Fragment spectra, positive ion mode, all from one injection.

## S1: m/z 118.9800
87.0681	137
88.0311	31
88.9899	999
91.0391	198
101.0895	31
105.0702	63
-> Reads as inorganic or metal-containing ion. This scan alone may not settle the call. Estimated probability 0.78. RT 631 s.

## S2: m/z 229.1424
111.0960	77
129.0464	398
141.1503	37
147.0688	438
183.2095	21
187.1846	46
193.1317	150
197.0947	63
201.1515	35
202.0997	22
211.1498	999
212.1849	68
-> Ion formula probably C12H21O4+. This scan alone may not settle the call. Some main peaks are unassigned, so the spectrum may be mixed. RT 632 s.

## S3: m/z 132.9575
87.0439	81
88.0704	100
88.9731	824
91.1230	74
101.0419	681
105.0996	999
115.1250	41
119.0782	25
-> Reads as inorganic or metal-containing ion. This scan alone may not settle the call. Estimated probability 0.76. RT 632 s.

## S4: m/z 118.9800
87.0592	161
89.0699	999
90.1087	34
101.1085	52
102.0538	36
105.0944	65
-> Reads as inorganic or metal-containing ion. This scan alone may not settle the call. Estimated probability 0.78. RT 632 s.

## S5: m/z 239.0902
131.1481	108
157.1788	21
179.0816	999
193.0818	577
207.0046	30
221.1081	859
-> Ion formula probably C12H15O5+. This scan alone may not settle the call. Some main peaks are unassigned, so the spectrum may be mixed. RT 632 s.

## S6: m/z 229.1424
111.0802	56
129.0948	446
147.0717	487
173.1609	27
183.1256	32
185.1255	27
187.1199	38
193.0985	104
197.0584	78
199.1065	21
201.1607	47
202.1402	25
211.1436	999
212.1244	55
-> Ion formula probably C12H21O4+. This scan alone may not settle the call. Some main peaks are unassigned, so the spectrum may be mixed. RT 633 s.

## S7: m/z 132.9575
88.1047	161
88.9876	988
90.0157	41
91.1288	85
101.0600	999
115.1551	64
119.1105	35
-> Reads as inorganic or metal-containing ion. This scan alone may not settle the call. Estimated probability 0.72. RT 633 s.

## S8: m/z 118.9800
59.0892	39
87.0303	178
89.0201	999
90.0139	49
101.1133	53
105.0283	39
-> Reads as inorganic or metal-containing ion. This scan alone may not settle the call. Estimated probability 0.78. RT 633 s.

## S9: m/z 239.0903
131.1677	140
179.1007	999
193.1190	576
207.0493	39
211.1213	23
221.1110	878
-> Ion formula probably C12H15O5+. This scan alone may not settle the call. Some main peaks are unassigned, so the spectrum may be mixed. RT 633 s.

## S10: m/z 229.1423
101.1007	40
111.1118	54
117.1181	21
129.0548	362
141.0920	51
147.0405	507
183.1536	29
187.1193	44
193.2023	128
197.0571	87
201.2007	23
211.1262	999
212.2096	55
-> Ion formula probably C12H21O4+. This scan alone may not settle the call. Some main peaks are unassigned, so the spectrum may be mixed. RT 634 s.

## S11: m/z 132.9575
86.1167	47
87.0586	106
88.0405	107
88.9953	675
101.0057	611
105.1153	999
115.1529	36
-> Reads as inorganic or metal-containing ion. This scan alone may not settle the call. Estimated probability 0.69. RT 634 s.

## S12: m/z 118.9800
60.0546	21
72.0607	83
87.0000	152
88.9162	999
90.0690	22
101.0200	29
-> Reads as inorganic or metal-containing ion. This scan alone may not settle the call. Estimated probability 0.78. RT 634 s.

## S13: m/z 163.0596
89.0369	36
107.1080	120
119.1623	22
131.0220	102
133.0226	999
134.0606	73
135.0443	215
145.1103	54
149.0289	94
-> Ion formula probably C6H11O5+. This scan alone may not settle the call. Some main peaks are unassigned, so the spectrum may be mixed. RT 634 s.

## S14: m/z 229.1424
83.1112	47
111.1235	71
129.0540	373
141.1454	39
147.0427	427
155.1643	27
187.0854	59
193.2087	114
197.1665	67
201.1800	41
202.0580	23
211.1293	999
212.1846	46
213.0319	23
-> Ion formula probably C12H21O4+. This scan alone may not settle the call. RT 635 s.

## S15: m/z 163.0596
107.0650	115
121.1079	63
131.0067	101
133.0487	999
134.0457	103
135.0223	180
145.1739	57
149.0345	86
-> Ion formula probably C6H11O5+. Estimated probability 0.75. RT 635 s.
Annotated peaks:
- 133.0487 C5H9O4+ (CH2O lost)

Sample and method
Sample origin: Homo sapiens
Mass spectrometer: LTQ Orbitrap Velos (Thermo Scientific)
Material: maternal plasma
Title: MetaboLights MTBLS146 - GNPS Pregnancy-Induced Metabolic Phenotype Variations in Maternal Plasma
Tags: Homo sapiens
